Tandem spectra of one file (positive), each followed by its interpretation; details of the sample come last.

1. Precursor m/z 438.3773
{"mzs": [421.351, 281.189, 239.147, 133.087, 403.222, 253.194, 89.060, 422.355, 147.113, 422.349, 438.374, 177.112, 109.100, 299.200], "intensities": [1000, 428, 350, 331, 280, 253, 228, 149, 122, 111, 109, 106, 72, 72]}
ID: Fragments with one fitting formula: 109.100 C8H13+, 89.060 C4H9O2+. tR 9.7 min.

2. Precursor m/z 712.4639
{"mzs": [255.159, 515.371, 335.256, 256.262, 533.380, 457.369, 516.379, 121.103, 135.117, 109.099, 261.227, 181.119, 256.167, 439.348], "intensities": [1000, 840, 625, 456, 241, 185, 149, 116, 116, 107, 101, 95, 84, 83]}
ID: No annotation. tR 9.7 min.

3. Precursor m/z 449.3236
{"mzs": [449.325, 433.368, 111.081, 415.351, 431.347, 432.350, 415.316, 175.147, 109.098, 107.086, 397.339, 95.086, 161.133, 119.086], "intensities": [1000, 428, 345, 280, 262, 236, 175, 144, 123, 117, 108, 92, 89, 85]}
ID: Best ion formula, uncertain: C27H45O5+. Much of the strong signal is not assigned to this ion. tR 9.7 min.

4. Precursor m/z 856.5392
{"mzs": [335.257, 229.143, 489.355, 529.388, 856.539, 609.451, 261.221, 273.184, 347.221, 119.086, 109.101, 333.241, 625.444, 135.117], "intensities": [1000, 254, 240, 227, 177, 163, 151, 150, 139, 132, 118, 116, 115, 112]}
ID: Fragments with one fitting formula: 109.101 C8H13+. tR 9.8 min.

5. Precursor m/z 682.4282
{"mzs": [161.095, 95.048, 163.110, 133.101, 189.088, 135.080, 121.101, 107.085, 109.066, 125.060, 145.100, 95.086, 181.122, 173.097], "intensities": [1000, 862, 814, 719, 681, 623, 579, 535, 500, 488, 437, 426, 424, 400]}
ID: Fragments with one fitting formula: 145.100 C11H13+, 135.080 C9H11O+, 107.085 C8H11+. tR 9.8 min.

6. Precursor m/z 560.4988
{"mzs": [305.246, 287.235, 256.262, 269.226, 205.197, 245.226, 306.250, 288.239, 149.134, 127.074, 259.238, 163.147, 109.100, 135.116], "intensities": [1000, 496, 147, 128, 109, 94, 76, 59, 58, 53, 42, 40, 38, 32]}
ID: Ranked ion formulas (unconfirmed): C36H66NO3+ 0.32. tR 9.8 min.

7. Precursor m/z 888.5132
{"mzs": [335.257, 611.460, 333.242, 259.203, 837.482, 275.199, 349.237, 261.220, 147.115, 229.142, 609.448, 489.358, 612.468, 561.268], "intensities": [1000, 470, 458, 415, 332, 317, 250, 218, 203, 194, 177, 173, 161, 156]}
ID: Unassigned. tR 9.8 min.

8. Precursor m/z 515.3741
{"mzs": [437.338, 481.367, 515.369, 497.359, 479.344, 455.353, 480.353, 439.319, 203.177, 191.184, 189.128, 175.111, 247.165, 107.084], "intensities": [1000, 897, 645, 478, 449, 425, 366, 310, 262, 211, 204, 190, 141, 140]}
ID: Best ion formula, uncertain: C32H51O5+. This scan alone may not settle the call. tR 9.8 min.

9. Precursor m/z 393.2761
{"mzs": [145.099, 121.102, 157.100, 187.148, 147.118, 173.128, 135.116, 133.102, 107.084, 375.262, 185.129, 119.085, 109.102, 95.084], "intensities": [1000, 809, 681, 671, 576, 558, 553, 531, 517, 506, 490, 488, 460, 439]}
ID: Mass differences fit H2O to 375.262. Fragments with one fitting formula: 157.100 C12H13+, 119.085 C9H11+, 107.084 C8H11+, 95.084 C7H11+. tR 9.8 min.

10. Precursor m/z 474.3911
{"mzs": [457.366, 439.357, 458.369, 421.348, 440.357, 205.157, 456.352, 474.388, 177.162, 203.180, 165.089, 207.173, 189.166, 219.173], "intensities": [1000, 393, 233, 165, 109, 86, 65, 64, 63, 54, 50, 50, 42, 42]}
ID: Best ion formula, uncertain: C30H52NO3+. This ion alone may not settle the call. tR 9.9 min.
Fragment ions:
- 474.388 C30H52NO3+ precursor
- 457.366 C30H49O3+ (loss of NH3)
- 219.173 C15H23O+
- 207.173 C14H23O+
- 205.157 C14H21O+
- 177.162 C13H21+

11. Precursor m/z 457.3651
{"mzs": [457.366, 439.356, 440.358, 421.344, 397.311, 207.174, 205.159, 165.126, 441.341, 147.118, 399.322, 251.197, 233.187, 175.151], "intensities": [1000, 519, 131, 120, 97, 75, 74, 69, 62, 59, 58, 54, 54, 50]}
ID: Ion C30H49O3+, likely [M+H]+ of C30H48O3; structure open. tR 9.9 min.
Fragment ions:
- 457.366 C30H49O3+ precursor
- 439.356 C30H47O2+ (loss of H2O)
- 421.344 C30H45O+ (loss of 2 H2O)
- 399.322 C27H43O2+ (loss of C3H6O)
- 251.197 C16H27O2+
- 233.187 C16H25O+
- 207.174 C14H23O+
- 165.126 C11H17O+

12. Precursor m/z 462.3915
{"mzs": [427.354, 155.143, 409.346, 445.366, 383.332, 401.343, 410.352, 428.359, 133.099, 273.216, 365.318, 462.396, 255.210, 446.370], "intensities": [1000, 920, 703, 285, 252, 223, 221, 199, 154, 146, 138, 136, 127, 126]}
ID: Ion C29H52NO3+, likely [M+NH4]+ of C29H48O3; structure open. tR 9.9 min.

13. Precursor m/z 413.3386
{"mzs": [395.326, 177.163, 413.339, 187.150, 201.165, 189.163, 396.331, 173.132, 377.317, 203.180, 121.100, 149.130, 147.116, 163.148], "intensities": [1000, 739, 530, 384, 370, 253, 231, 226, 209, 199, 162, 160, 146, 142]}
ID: Best ion formula, uncertain: C28H45O2+. tR 9.9 min.
Fragment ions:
- 413.339 C28H45O2+ precursor
- 395.326 C28H43O+ (loss of H2O)
- 377.317 C28H41+ (loss of 2 H2O)
- 189.163 C14H21+
- 177.163 C13H21+
- 173.132 C13H17+

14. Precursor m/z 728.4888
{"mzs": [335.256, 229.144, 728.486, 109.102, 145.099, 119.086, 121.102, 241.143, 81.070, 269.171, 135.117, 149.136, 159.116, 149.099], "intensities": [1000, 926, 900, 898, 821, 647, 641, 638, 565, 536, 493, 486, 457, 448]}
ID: Fragments with one fitting formula: 159.116 C12H15+, 81.070 C6H9+. tR 9.9 min.

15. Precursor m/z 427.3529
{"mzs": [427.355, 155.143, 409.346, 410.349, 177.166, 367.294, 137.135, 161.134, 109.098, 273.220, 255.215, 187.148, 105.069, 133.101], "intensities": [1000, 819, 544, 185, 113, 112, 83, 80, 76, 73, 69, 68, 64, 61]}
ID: Fragments with one fitting formula: 105.069 C8H9+. tR 9.9 min.

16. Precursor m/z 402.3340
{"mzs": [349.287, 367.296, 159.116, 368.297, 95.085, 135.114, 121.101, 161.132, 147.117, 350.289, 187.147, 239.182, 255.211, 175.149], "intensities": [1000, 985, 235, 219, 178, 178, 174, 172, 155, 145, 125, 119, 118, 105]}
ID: Mass differences fit H2O + NH3 to 367.296. Ranked ion formulas (unconfirmed): C26H44NO2+ 0.60. The first would be C26H43NO2 as [M+H]+. Assuming C26H44NO2+: fragment formulas: 367.296 C26H39O+, 349.287 C26H37+, 187.147 C14H19+, 159.116 C12H15+, 95.085 C7H11+. tR 9.9 min.

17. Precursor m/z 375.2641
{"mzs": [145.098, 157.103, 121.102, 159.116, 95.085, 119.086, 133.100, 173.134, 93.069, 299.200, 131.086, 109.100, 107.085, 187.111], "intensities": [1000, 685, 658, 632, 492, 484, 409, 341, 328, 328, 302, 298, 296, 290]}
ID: Fragments with one fitting formula: 159.116 C12H15+, 109.100 C8H13+, 107.085 C8H11+, 95.085 C7H11+, 93.069 C7H9+. tR 10.0 min.

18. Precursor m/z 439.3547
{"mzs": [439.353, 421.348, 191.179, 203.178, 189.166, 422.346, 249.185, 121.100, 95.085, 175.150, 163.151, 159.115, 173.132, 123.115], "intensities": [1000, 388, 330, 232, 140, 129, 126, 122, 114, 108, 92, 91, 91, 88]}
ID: The ion is C30H47O2+. tR 10.0 min.

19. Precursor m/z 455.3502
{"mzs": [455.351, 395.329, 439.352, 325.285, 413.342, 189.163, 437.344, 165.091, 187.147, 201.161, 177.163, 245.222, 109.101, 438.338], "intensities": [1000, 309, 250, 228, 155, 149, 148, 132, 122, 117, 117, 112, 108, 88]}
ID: The ion is C30H47O3+. tR 10.0 min.

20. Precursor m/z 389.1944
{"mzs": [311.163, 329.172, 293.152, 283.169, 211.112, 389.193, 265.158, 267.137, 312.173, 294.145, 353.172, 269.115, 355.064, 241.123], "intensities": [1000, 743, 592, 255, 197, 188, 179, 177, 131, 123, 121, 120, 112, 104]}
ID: Ion C22H29O6+, likely [M+H]+ of C22H28O6; structure open. Class: Prenol lipids. tR 10.0 min.
Fragment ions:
- 389.193 C22H29O6+ precursor
- 353.172 C22H25O4+ (loss of 2 H2O)
- 329.172 C20H25O4+ (loss of C2H4O2)
- 311.163 C20H23O3+ (loss of C2H6O3)
- 294.145 C16H22O5+•
- 293.152 C20H21O2+ (loss of C2H8O4)
- 283.169 C19H23O2+
- 269.115 C17H17O3+
- 267.137 C18H19O2+
- 265.158 C19H21O+

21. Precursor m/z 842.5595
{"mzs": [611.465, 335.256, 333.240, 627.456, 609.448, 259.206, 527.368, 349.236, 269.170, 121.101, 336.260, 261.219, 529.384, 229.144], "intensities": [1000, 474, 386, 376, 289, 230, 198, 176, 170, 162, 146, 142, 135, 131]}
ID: Unassigned. tR 10.0 min.

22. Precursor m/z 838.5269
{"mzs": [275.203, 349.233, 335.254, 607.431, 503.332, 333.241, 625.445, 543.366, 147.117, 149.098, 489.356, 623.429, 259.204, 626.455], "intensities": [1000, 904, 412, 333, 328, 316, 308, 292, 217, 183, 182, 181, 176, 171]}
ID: Unknown. tR 10.0 min.

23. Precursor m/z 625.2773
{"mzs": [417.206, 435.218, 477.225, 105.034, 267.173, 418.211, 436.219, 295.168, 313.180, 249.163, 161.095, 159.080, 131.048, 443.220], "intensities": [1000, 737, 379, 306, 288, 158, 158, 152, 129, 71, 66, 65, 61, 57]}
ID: Ion C38H41O8+, likely [M+H]+ of C38H40O8; structure open. tR 10.0 min.

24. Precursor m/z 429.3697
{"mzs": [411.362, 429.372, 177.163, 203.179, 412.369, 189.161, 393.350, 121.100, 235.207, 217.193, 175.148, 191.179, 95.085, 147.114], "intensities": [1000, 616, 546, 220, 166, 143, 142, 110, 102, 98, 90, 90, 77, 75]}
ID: Ion C29H49O2+, likely [M+H]+ of C29H48O2; structure open. tR 10.0 min.

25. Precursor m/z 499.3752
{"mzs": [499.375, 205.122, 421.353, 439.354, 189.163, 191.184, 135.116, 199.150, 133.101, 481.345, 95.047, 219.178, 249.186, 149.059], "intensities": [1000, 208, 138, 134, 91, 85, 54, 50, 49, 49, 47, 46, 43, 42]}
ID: Best ion formula, uncertain: C32H51O4+. tR 10.0 min.

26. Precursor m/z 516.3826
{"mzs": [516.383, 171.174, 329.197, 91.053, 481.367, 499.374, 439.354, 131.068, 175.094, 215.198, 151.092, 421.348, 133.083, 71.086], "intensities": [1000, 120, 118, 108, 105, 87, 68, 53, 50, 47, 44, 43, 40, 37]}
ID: Fragments with one fitting formula: 171.174 C11H23O+, 91.053 C7H7+. tR 10.1 min.

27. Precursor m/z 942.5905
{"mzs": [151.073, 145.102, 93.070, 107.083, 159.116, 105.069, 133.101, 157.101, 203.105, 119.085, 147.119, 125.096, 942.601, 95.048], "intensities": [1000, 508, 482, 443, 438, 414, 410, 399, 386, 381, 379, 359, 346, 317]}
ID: Fragments with one fitting formula: 159.116 C12H15+, 119.085 C9H11+, 105.069 C8H9+, 93.070 C7H9+. tR 10.1 min.

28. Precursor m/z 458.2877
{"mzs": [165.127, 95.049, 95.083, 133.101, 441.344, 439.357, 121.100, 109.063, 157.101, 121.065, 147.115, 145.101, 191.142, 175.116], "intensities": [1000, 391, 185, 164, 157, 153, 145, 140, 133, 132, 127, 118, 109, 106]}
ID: Best ion formula, uncertain: C27H40NO5+. tR 10.1 min.
Fragment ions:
- 191.142 C13H19O+
- 165.127 C11H17O+
- 157.101 C12H13+
- 145.101 C11H13+
- 109.063 C7H9O+
- 95.049 C6H7O+

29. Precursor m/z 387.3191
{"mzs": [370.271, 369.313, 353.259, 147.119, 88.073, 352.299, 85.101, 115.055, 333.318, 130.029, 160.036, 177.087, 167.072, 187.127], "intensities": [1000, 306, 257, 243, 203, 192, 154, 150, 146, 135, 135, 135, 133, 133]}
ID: Fragments with one fitting formula: 85.101 C6H13+. tR 10.1 min.

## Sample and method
Sample origin: Euphorbia lagascae
Instrument: maXis
Preparation in this study: Frozen whole plants ground, extracted with ethyl acetate then acetonitrile under sonication, redissolved at 10 mg/ml in methanol/acetonitrile 3:7 with ammonium formate; qTOF maXis II, ESI positive, reverse phase C18.
Sample metadata: method: LC-MS/MS reverse phase C18, ESI positive, qTOF maXis II; setting: botanical garden greenhouse; extract: ethyl acetate then acetonitrile; material: whole plant, pooled specimens
Dataset: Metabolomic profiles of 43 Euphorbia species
